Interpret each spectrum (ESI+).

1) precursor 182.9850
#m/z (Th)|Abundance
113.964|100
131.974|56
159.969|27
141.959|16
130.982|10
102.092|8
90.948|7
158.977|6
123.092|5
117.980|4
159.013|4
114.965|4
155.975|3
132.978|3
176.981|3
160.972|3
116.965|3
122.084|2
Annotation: Reads as inorganic or metal-containing ion. Observed at 36 s.

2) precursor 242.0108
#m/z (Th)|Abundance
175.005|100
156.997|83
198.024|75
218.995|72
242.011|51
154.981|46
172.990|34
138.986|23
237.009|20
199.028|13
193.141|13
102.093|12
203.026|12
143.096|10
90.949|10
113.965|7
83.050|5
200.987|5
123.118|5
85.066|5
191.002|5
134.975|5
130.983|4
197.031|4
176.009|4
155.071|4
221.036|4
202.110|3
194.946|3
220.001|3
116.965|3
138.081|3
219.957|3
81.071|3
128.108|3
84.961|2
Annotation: Reads as iron adduct ion (FeC8H12NO4+). Observed at 46 s.

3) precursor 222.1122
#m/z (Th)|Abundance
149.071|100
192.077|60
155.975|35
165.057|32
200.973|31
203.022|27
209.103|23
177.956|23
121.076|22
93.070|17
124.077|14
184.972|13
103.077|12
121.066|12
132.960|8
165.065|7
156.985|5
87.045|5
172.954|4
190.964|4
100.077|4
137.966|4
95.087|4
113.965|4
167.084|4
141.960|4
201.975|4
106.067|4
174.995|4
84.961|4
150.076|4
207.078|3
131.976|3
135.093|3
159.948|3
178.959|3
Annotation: The ion is C12H16NO3+. This scan alone may not settle the call. Some main peaks are unassigned, so the spectrum may be mixed. Observed at 42 s.

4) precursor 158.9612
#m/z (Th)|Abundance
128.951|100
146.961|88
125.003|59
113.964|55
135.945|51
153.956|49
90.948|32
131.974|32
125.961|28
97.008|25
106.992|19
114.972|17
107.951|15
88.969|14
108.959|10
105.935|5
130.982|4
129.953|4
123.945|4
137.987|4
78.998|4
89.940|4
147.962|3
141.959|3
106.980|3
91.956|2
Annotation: Reads as inorganic or metal-containing ion. Observed at 49 s.

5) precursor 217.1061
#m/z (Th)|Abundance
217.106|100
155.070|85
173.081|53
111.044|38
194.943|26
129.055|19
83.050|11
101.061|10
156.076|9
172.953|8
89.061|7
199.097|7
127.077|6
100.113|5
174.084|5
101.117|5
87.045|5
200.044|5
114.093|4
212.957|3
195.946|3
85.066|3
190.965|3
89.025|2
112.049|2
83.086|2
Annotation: Tentatively Lactone G (AA-DEG), O=C1CCCCC(=O)OCCOCCO1 (C10H16O5, [M+H]+). Observed at 41 s.
Fragment ions: 83.050 = C5H7O+ (loss of C5H10O4); 87.045 = C4H7O2+ (loss of C6H10O3); 89.061 = C4H9O2+ (loss of C6H8O3); 101.061 = C5H9O2+ (loss of C5H8O3); 111.044 = C6H7O2+ (loss of C4H10O3); 129.055 = C6H9O3+ (loss of C4H8O2); 173.081 = C8H13O4+ (loss of C2H4O); 199.097 = C10H15O4+ (loss of H2O); 217.106 = C10H17O5+ (precursor)
Candidates for C10H16O5 [M+H]+, with the chance of each: Lactone G (AA-DEG), O=C1CCCCC(=O)OCCOCCO1 (62%); not listed (38%)

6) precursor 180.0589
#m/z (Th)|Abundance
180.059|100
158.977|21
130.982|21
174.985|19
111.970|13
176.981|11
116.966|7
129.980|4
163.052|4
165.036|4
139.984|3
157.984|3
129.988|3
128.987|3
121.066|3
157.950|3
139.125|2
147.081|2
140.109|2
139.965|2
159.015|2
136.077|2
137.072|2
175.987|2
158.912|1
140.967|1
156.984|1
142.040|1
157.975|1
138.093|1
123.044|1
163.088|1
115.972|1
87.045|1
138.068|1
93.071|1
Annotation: No confident formula. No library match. Observed at 46 s.

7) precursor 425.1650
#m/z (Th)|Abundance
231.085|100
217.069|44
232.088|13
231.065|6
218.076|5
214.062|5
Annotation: Formula candidates: C22H25N4O3S+ 0.12. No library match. Observed at 38 s.

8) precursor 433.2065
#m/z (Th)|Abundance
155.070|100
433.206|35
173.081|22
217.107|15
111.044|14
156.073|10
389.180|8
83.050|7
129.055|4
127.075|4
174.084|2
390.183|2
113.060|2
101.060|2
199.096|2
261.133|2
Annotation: Tentatively 1,4,7,14,17,20-hexaoxacyclohexacosane-8,13,21,26-tetrone, O=C1CCCCC(=O)OCCOCCOC(=O)CCCCC(=O)OCCOCCO1 (C20H32O10, [M+H]+). Observed at 48 s.
Fragment ions: 83.050 = C5H7O+; 111.044 = C6H7O2+; 127.075 = C7H11O2+; 129.055 = C6H9O3+; 173.081 = C8H13O4+; 217.107 = C10H17O5+; 389.180 = C18H29O9+ (loss of C2H4O); 433.206 = C20H33O10+ (precursor)
Candidates for C20H32O10 [M+H]+, with the chance of each: 1,4,7,14,17,20-hexaoxacyclohexacosane-8,13,21,26-tetrone, O=C1CCCCC(=O)OCCOCCOC(=O)CCCCC(=O)OCCOCCO1 (67%); not listed (33%)

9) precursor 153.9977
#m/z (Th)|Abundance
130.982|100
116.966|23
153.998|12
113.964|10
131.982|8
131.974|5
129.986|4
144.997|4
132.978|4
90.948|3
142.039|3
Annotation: Reads as inorganic or metal-containing ion. Observed at 36 s.

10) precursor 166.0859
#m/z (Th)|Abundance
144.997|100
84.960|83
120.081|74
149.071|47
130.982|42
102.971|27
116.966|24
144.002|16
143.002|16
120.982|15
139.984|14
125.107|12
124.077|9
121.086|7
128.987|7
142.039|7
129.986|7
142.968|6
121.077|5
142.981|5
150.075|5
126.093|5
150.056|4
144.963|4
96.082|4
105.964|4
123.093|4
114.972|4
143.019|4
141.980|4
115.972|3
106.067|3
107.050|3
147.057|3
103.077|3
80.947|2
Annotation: Best ion formula, uncertain: C9H12NO2+. This scan alone may not settle the call. Some main peaks are unassigned, so the spectrum may be mixed. Observed at 39 s.

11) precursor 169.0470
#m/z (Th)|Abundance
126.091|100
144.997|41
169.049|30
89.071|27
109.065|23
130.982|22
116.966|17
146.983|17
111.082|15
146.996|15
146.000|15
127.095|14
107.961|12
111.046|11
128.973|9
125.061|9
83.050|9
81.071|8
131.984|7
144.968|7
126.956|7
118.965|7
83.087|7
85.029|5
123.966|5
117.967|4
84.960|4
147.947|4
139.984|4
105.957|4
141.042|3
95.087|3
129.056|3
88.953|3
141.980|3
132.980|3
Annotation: Best ion formula, uncertain: C6H10NaO4+. This scan alone may not settle the call. Some main peaks are unassigned, so the spectrum may be mixed. Observed at 50 s.

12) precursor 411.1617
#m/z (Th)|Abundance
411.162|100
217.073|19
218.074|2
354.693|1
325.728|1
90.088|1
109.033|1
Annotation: Best ion formula, uncertain: C18H28NaO9+. Another ion of the same compound would help confirm this. Observed at 37 s.

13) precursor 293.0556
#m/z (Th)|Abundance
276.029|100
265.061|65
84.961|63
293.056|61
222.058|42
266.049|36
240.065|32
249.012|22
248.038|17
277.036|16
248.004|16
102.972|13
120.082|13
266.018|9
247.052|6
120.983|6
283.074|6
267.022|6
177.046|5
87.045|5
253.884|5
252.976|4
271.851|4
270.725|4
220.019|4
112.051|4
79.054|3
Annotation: Reads as iron adduct ion (FeC10H18N2O3Na+). Observed at 37 s.

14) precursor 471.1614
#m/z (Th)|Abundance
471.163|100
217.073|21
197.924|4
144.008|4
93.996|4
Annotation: Tentatively 1,4,7,14,17,20-hexaoxacyclohexacosane-8,13,21,26-tetrone, O=C1CCCCC(=O)OCCOCCOC(=O)CCCCC(=O)OCCOCCO1 (C20H32O10, [M+K]+). Another ion of the same compound would help confirm this. Observed at 38 s.
Fragment ions: 217.073 = C9H13O6+; 471.163 = C20H32KO10+ (precursor)

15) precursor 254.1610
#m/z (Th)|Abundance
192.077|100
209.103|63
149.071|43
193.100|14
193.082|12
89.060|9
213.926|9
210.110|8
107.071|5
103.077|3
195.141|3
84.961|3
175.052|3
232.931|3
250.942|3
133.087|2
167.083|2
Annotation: Neutral losses: C2H7N to 209.103. Small ions: 107.071 C4H11O3+, 89.060 C4H9O2+. No confident formula. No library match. Observed at 41 s.

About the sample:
Sample origin: Homo sapiens
Mass spectrometer: Q Exactive
Study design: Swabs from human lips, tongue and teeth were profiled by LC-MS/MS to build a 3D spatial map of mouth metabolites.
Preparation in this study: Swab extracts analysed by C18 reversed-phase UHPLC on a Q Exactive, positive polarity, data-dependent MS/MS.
Method: C18 RP-UHPLC, Q Exactive, positive mode
Material: mouth swab
Dataset: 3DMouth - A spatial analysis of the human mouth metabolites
Tags: Human, Swab, Mouth, Teeth
